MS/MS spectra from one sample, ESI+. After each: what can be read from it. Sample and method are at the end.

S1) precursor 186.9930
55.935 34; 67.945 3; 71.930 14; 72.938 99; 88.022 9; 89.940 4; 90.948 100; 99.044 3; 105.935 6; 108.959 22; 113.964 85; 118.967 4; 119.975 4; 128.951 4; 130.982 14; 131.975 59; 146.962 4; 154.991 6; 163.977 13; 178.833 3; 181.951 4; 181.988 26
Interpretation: Likely inorganic or metal-containing ion. Retention time: 4.7 min.

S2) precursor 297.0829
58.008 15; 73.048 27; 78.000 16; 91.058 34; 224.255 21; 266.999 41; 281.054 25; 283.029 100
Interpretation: Probably not a sample metabolite as such: iron adduct ion, FeC10H25O4S+. Retention time: 4.7 min.

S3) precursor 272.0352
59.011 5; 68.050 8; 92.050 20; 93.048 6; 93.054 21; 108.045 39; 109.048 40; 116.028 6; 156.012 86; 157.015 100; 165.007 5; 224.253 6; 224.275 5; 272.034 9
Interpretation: [M+H]+ of C9H10N4O2S2, probably sulfamethizole, Cc1nnc(NS(=O)(=O)c2ccc(N)cc2)s1. What was isolated is the M+1 isotope of that ion. Retention time: 5.8 min.

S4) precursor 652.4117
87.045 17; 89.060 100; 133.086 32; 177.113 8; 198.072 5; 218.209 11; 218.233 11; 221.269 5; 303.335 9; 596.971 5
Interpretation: Assigned ions: 177.113 C8H17O4+, 133.086 C6H13O3+, 89.060 C4H9O2+, 87.045 C4H7O2+. Likely HO-PEG14-OH, OCCOCCOCCOCCOCCOCCOCCOCCOCCOCCOCCOCCOCCOCCO or a close isomer (C28H58O15, [M+NH4]+). Retention time: 6.3 min.
Structure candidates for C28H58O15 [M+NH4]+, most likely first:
HO-PEG14-OH, OCCOCCOCCOCCOCCOCCOCCOCCOCCOCCOCCOCCOCCOCCO: 0.42
something else: 0.58

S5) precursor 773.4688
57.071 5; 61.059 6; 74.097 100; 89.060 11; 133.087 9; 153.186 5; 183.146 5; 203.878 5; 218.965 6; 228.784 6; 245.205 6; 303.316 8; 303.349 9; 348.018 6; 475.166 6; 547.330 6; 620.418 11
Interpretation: Fragments with one fitting formula: 133.087 C6H13O3+, 89.060 C4H9O2+, 74.097 C4H12N+, 57.071 C4H9+. Formula: undetermined. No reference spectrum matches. Retention time: 6.0 min.

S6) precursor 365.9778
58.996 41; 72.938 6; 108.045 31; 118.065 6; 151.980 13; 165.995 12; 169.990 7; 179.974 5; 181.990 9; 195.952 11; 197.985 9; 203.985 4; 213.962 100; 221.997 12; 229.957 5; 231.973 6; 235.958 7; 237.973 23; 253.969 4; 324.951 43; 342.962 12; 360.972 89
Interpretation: Likely inorganic or metal-containing ion. Retention time: 5.5 min.

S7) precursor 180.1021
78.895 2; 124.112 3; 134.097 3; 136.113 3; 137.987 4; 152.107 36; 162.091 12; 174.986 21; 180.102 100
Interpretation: Mass differences fit H2O to 162.091, CO to 152.107. Fragments: 162.091 C10H12NO+, 152.107 C9H14NO+, 136.113 C9H14N+, 134.097 C9H12N+, 124.112 C8H14N+. Likely formula C10H13NO2 ([M+H]+, ion C10H14NO2+). Retention time: 4.5 min.

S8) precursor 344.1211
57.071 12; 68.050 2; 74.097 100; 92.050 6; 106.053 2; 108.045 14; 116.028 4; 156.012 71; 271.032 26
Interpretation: Fragments with one fitting formula: 108.045 C6H6NO+, 92.050 C6H6N+, 74.097 C4H12N+. Formula: undetermined. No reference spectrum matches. Retention time: 5.5 min.

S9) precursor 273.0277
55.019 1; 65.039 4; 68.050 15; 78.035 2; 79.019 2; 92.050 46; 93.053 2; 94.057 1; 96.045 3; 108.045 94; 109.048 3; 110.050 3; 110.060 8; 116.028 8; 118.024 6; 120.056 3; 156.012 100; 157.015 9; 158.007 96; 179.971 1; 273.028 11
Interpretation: Fragments with one fitting formula: 110.060 C6H8NO+, 108.045 C6H6NO+, 92.050 C6H6N+, 68.050 C4H6N+. Formula: undetermined. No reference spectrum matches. Retention time: 5.6 min.

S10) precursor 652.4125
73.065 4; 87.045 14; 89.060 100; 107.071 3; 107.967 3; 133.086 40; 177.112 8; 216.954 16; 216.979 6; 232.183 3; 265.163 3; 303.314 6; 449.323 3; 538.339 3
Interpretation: Likely HO-PEG14-OH, OCCOCCOCCOCCOCCOCCOCCOCCOCCOCCOCCOCCOCCOCCO or a close isomer (C28H58O15, [M+NH4]+). Retention time: 5.8 min.
Structure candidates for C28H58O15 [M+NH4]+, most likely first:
HO-PEG14-OH, OCCOCCOCCOCCOCCOCCOCCOCCOCCOCCOCCOCCOCCOCCO: 0.42
something else: 0.58

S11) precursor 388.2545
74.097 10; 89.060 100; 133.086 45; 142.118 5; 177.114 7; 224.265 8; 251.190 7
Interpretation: Fragment formulas: 177.114 C8H17O4+, 133.086 C6H13O3+, 89.060 C4H9O2+. [M+NH4]+ of C16H34O9; best candidate, uncertain: Octaethylene glycol, OCCOCCOCCOCCOCCOCCOCCOCCO. Retention time: 4.6 min.
Structure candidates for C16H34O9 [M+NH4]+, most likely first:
Octaethylene glycol, OCCOCCOCCOCCOCCOCCOCCOCCO: 0.60
something else: 0.40

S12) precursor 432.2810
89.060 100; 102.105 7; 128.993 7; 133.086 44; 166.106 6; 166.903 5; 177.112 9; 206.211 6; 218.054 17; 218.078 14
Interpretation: Fragments with one fitting formula: 133.086 C6H13O3+, 89.060 C4H9O2+. Possible markers: 133.086 (polyethylene glycol unit), 89.060 (polyethylene glycol unit). Formula: undetermined. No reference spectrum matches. Retention time: 5.3 min.

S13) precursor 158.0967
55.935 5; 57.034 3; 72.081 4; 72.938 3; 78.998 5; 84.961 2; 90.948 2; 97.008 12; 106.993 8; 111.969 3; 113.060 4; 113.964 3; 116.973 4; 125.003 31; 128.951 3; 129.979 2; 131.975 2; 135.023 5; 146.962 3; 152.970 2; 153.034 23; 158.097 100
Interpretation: Formula: undetermined. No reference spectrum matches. Retention time: 3.2 min.

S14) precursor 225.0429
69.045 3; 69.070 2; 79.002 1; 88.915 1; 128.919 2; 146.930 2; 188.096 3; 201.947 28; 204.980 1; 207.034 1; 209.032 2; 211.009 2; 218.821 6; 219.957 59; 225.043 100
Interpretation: Likely inorganic or metal-containing ion. Retention time: 6.3 min.

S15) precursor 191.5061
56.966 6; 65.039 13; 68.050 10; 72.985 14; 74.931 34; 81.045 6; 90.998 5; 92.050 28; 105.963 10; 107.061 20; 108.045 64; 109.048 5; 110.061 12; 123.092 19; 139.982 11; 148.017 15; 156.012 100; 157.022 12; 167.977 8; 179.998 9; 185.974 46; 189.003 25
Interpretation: Formula: undetermined. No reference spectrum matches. Retention time: 6.3 min.

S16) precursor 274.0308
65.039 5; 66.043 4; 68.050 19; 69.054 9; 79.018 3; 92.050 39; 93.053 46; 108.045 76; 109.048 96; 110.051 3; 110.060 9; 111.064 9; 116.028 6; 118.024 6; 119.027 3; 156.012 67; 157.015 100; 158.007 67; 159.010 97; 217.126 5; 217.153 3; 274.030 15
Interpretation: Fragments with one fitting formula: 108.045 C6H6NO+, 92.050 C6H6N+, 68.050 C4H6N+. Formula: undetermined. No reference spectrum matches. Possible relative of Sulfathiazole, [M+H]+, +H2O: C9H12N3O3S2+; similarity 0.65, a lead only. Retention time: 5.5 min.

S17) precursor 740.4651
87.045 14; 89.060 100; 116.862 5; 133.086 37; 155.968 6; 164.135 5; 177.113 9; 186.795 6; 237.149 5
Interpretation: Fragment formulas: 237.149 C14H21O3+, 177.113 C8H17O4+, 133.086 C6H13O3+, 89.060 C4H9O2+, 87.045 C4H7O2+. [M+NH4]+ of C32H66O17, probably HO-PEG16-OH, OCCOCCOCCOCCOCCOCCOCCOCCOCCOCCOCCOCCOCCOCCOCCOCCO. Retention time: 6.0 min.
Structure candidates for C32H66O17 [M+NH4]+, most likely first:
HO-PEG16-OH, OCCOCCOCCOCCOCCOCCOCCOCCOCCOCCOCCOCCOCCOCCOCCOCCO: 0.82
something else: 0.18

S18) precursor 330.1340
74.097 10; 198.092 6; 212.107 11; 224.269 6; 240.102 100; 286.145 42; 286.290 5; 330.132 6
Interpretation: Mass differences fit CO2 to 286.145. Peaks explained: 286.145 C17H20NO3+, 240.102 C15H14NO2+, 212.107 C14H14NO+, 198.092 C13H12NO+, 74.097 C4H12N+. Likely formula C18H19NO5 ([M+H]+, ion C18H20NO5+). Retention time: 4.8 min.

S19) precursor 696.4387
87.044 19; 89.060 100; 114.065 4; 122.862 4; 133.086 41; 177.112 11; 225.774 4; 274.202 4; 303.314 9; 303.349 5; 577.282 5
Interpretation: Peaks explained: 177.112 C8H17O4+, 133.086 C6H13O3+, 89.060 C4H9O2+, 87.044 C4H7O2+. [M+NH4]+ of C30H62O16, probably HO-PEG15-OH, OCCOCCOCCOCCOCCOCCOCCOCCOCCOCCOCCOCCOCCOCCOCCO. Class: Organooxygen compounds. Retention time: 5.9 min.
Structure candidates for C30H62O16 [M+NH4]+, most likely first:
HO-PEG15-OH, OCCOCCOCCOCCOCCOCCOCCOCCOCCOCCOCCOCCOCCOCCOCCO: 0.87
something else: 0.13

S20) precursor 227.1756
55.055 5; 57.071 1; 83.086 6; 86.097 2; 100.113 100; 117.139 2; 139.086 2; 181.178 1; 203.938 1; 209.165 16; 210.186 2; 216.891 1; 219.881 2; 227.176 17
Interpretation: Mass differences fit H2O to 209.165. Fragments: 209.165 C12H21N2O+, 100.113 C6H14N+, 83.086 C6H11+, 55.055 C4H7+. [M+H]+ of C12H22N2O2; best candidate, uncertain: 1,8-diazacyclotetradecane-2,7-dione, O=C1CCCCC(=O)NCCCCCCN1. Retention time: 5.7 min.
Structure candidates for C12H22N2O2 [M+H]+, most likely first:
1,8-diazacyclotetradecane-2,7-dione, O=C1CCCCC(=O)NCCCCCCN1: 0.64
something else: 0.36

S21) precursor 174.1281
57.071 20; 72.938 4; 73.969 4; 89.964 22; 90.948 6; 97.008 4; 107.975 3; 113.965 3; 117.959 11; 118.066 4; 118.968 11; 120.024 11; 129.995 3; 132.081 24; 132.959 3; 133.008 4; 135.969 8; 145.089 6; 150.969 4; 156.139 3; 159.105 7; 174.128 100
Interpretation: Mass differences fit C3H6 to 132.081, C4H8 to 118.066. Peaks explained: 132.081 C9H10N+, 118.066 C8H8N+, 57.071 C4H9+. [M+H]+ of C12H15N, probably 2,2,4-Trimethyl-1,2-dihydroquinoline, CC1=CC(C)(C)Nc2ccccc21. Retention time: 4.0 min.

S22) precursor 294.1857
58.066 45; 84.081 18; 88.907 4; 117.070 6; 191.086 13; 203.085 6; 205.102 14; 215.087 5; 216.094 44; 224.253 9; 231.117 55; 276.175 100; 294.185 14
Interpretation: Mass differences fit H2O to 276.175. Peaks explained: 276.175 C20H22N+, 231.117 C18H15+. [M+H]+ of C20H23NO, probably E-10-Hydroxyamitriptyline, CN(C)CCC=C1c2ccccc2CC(O)c2ccccc21. Retention time: 5.9 min.
Structure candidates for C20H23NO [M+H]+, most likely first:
E-10-Hydroxyamitriptyline, CN(C)CCC=C1c2ccccc2CC(O)c2ccccc21: 0.72
CN(C)CCCC1(O)c2ccccc2C=Cc2ccccc21: 0.05
something else: 0.23

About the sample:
MS platform: Q Exactive HF
Sample: run type: pooled QC; method: native setup
Project: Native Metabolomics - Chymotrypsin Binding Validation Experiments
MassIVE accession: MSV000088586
